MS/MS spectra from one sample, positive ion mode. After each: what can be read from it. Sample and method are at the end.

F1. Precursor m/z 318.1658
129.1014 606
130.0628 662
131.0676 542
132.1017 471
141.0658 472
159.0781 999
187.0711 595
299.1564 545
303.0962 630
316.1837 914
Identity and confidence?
[M+H]+ of C13H23N3O6; a weak lead is Gly-Glu-Leu, CC(C)CC(NC(=O)C(CCC(=O)O)NC(=O)CN)C(=O)O or something close to it. Likely class: Carboxylic acids and derivatives. A better scan would help confirm this. Elutes at 40 s.
Ranked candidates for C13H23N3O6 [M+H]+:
- 30% Gly-Glu-Leu, CC(C)CC(NC(=O)C(CCC(=O)O)NC(=O)CN)C(=O)O
- 8% Gly-Glu-Ile, CCC(C)C(NC(=O)C(CCC(=O)O)NC(=O)CN)C(=O)O
- 62% none of these

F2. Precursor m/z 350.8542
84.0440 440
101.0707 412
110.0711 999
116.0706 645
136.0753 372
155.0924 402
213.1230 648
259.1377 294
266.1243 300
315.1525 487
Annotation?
Low-mass fragments fit 116.0706 C5H10NO2+, 101.0707 C4H9N2O+, 84.0440 C4H6NO+. Often a marker: 84.0440 (glutamate or glutamine fragment); isomers are possible. Elutes at 71 s.

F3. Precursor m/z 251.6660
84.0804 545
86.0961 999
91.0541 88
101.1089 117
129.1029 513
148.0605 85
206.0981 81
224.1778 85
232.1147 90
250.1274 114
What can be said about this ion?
Not annotated. Elutes at 85 s.

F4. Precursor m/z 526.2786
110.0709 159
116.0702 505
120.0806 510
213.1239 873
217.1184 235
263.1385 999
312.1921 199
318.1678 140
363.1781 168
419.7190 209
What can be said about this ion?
Low-mass fragments fit 120.0806 C8H10N+, 116.0702 C5H10NO2+. Often a marker: 120.0806 (phenylalanine immonium); isomers are possible. Elutes at 85 s.

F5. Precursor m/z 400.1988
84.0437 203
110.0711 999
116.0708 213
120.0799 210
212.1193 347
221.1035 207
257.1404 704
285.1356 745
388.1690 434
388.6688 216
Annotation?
Low-mass fragments fit 116.0708 C5H10NO2+. Elutes at 103 s.

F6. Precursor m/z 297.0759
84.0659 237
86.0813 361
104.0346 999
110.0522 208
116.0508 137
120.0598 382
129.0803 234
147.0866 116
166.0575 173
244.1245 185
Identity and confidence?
Low-mass fragments fit 104.0346 C3H6NO3+. Elutes at 136 s.

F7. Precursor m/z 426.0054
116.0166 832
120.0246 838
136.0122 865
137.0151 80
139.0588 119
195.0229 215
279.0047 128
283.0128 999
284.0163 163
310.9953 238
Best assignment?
Formula candidates: C15H12N3O8S2+ (score 0.12, explains 97%). Elutes at 144 s.

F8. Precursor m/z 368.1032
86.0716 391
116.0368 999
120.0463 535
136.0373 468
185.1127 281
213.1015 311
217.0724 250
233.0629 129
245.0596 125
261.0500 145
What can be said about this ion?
Unassigned. Elutes at 166 s.

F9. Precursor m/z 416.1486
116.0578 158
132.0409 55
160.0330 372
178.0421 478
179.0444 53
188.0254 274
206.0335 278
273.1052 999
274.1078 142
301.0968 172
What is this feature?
Formula candidates: C17H26N3O7S+ (score 0.12, explains 98%). Elutes at 173 s.

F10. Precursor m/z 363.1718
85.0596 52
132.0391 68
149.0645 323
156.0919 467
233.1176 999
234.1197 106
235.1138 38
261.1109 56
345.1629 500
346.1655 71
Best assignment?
Formula candidates: C19H24FN2O4+ (score 0.41, explains 82%). Elutes at 174 s.

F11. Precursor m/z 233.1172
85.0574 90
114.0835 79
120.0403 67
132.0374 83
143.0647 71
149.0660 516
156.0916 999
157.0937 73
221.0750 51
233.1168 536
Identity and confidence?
Best ion formula, uncertain: C14H17O3+. Some main peaks are unassigned, so the spectrum may be mixed. Elutes at 175 s.

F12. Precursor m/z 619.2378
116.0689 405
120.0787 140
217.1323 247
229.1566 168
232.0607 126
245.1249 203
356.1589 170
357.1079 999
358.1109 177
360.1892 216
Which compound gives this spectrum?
Assigned ions: 360.1892 C19H26N3O4+, 245.1249 C9H17N4O4+, 217.1323 C13H17N2O+. C29H39N4O9S+; most likely C29H38N4O9S as [M+H]+. No structure assigned. Elutes at 178 s.

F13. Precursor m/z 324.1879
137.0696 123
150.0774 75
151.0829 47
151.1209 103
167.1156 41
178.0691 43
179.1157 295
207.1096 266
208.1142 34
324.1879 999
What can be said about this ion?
Best ion formula, uncertain: C14H27N3NaO4+. This spectrum alone may not be enough to confirm it. Elutes at 178 s.

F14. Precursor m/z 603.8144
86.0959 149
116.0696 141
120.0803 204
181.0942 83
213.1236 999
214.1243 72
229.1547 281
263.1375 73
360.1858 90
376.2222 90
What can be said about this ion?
Low-mass fragments fit 120.0803 C8H10N+, 116.0696 C5H10NO2+, 86.0959 C5H12N+. Often a marker: 120.0803 (phenylalanine immonium); isomers are possible. Elutes at 183 s.

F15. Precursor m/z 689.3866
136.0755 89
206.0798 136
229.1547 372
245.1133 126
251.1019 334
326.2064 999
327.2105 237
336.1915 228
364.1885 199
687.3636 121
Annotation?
Formula candidates: C33H57N2O13+ (score 0.16, explains 94%). Elutes at 195 s.

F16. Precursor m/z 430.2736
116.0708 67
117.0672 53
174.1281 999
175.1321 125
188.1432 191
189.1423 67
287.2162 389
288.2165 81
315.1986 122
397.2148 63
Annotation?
Best ion formula, uncertain: C24H36N3O4+. A better scan would help confirm this. Elutes at 208 s.

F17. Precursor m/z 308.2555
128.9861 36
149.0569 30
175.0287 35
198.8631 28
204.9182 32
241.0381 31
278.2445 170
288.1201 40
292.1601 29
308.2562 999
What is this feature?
Neutral losses: CH2O to 278.2445. Composition C17H35NNaO2+; not identified further. Another ion of the same compound would help confirm this. Elutes at 243 s.

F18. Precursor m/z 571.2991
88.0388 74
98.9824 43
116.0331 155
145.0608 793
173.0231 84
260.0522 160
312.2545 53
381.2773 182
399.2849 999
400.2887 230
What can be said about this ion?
Best ion formula, uncertain: C24H48N2O11P+. Likely class: Carboxylic acids and derivatives. Elutes at 247 s.

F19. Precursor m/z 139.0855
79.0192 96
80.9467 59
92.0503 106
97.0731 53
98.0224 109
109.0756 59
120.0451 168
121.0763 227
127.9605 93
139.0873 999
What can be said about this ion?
Neutral losses: CH2O to 109.0756. Best ion formula, uncertain: C7H11N2O+. A better scan would help confirm this. Elutes at 250 s.

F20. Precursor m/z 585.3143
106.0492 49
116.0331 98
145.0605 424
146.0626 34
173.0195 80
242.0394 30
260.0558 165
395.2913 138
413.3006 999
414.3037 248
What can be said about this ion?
Best ion formula, uncertain: C25H50N2O11P+. A better scan would help confirm this. Elutes at 262 s.
Ranked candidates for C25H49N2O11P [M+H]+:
- 10% CC(C)CCCCCCCCCCCC(O)CC(=O)NCC(=O)NC(COP(=O)(O)OCC(O)CO)C(=O)O (in silico)
- 90% none of these

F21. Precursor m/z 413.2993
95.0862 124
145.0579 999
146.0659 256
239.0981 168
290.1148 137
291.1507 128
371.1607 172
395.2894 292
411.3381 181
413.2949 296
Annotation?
Neutral losses: H2O to 395.2894. Low-mass fragments fit 95.0862 C7H11+. Elutes at 288 s.

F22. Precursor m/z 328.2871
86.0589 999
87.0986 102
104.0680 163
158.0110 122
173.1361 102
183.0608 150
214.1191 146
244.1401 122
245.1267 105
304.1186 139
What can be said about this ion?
Best ion formula, uncertain: C19H38NO3+. A better scan would help confirm this. Some main peaks are unassigned, so the spectrum may be mixed. Elutes at 321 s.

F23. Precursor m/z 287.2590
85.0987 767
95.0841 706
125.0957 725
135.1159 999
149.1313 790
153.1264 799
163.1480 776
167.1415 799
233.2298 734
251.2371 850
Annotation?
Neutral losses: 2 H2O to 251.2371. Peaks explained: 251.2371 C17H31O+, 153.1264 C10H17O+, 135.1159 C10H15+. C17H35O3+; most likely C17H34O3 as [M+H]+. No structure assigned. Likely class: Fatty Acyls. Elutes at 351 s.

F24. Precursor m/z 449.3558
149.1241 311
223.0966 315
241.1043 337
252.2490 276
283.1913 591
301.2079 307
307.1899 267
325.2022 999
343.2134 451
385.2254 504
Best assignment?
Unknown. Elutes at 352 s.

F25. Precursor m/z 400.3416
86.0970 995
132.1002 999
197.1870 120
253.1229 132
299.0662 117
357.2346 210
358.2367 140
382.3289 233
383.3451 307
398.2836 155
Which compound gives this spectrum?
Neutral losses: H2O to 382.3289. Composition C23H46NO4+; not identified further. Some main peaks are unassigned, so the spectrum may be mixed. Elutes at 364 s.

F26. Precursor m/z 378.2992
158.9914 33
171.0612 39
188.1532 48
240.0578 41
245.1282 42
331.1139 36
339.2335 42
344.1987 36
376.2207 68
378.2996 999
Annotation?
Best ion formula, uncertain: C21H41NNaO3+. Another ion of the same compound would help confirm this. Elutes at 372 s.

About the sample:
Source given for the study: Homo sapiens
MS platform: maXis
Preparation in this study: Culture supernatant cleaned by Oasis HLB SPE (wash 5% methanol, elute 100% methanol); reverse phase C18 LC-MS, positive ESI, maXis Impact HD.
Material: culture supernatant
Setting: anaerobic
Extract: SPE, 100% methanol elution
Method: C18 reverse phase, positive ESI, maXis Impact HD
Medium: tryptic soy broth
Strain: Bacteroides fragilis CL07T12C05
Title: HMP cultures full set
Accession: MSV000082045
